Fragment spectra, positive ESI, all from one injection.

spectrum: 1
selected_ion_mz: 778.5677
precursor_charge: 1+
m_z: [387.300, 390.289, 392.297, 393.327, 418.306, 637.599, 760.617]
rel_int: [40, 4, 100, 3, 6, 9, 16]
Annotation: The ion is C45H81NO7P+. This scan alone may not settle the call. Retention 3029 s.

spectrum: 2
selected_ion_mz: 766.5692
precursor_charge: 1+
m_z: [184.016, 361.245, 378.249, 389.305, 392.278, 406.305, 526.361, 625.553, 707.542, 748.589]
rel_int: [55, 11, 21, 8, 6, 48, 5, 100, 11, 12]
ann: [null, null, null, null, "C23H38NO4+", null, "C29H53NO5P+", "C42H73O3+", null, null]
Annotation: Tentative composition C44H81NO7P+. This ion alone may not settle the call. Retention 3072 s.

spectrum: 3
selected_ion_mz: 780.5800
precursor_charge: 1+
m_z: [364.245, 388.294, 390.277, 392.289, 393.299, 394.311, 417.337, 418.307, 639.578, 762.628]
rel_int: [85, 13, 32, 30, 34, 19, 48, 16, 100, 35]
ann: ["C21H34NO4+", "C21H43NO3P+", "C27H36NO+", "C20H43NO4P+", "C24H41O4+", null, "C30H43N+•", "C29H40NO+", "C40H80O3P+", null]
Annotation: Tentative composition C45H83NO7P+. Class: Glycerophospholipids. This scan alone may not settle the call. Retention 3077 s.

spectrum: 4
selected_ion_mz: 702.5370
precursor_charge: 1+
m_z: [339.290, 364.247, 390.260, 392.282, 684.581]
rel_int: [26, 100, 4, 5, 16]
ann: ["C24H37N+•", "C21H34NO4+", null, null, null]
Annotation: The ion is C39H77NO7P+. Class: Glycerophospholipids. This scan alone may not settle the call. Retention 3081 s.

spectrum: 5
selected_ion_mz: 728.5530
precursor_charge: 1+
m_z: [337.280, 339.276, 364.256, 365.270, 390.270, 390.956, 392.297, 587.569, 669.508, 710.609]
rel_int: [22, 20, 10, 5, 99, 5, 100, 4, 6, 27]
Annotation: Tentative composition C41H79NO7P+. This scan alone may not settle the call. Retention 3086 s.

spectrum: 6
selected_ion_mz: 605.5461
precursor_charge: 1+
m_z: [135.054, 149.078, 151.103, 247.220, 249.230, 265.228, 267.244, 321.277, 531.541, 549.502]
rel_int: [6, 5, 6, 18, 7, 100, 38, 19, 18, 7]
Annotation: Tentative composition C39H73O4+. This scan alone may not settle the call. Retention 3089 s.

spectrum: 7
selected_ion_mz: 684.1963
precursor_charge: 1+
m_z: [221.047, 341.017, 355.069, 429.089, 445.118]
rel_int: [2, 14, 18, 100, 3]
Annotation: Likely siloxane background ion. This scan alone may not settle the call. Retention 3096 s.

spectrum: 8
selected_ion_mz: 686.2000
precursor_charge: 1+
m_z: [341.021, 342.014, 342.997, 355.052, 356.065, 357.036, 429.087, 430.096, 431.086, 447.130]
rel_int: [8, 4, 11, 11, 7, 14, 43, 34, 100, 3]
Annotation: Candidate ion formulas, none certain: C31H37NNaO15+ (score 0.61, explains 93%). The first would be C31H37NO15 as [M+Na]+. Retention 3098 s.

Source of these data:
Organism: Homo sapiens
Mass spectrometer: LTQ Orbitrap Velos
Preparation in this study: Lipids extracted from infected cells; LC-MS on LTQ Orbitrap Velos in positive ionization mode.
This injection: strain: 2B4; dose: MOI 5; time: 24 h post-infection; material: cells; method: lipidomics, positive ionization, LTQ Orbitrap Velos; treatment: mock infection
Study: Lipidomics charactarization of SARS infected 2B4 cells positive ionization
Keywords: proteomics
